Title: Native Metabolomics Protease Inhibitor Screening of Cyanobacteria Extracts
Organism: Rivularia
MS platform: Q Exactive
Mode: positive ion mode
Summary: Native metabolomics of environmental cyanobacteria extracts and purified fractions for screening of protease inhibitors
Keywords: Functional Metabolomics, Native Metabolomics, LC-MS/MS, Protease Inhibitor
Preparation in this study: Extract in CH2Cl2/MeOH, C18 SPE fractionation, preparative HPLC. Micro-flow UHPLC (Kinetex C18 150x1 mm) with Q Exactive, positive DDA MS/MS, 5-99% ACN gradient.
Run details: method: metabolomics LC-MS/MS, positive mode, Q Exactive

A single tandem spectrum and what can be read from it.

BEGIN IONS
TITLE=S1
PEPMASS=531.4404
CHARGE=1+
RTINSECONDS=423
531.4441 100 precursor
277.2169 35 C18H29O2+
81.0703 21 C6H9+
121.1015 20 C9H13+
135.1170 19 C10H15+
93.0703 18 C7H9+
107.0859 14 C8H11+
109.1015 12 C8H13+
95.0861 11 C7H11+
175.1488 10 C13H19+
79.0548 9 C6H7+
149.1326 9 C11H17+
161.1332 8 C12H17+
133.1015 7 C10H13+
91.9508 7
147.1156 6
163.1483 6 C12H19+
351.8995 6
105.0707 5 C8H9+
90.9780 5
157.1017 5 C12H13+
213.1640 5 C16H21+
END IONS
Best ion formula, uncertain: C34H59O4+.
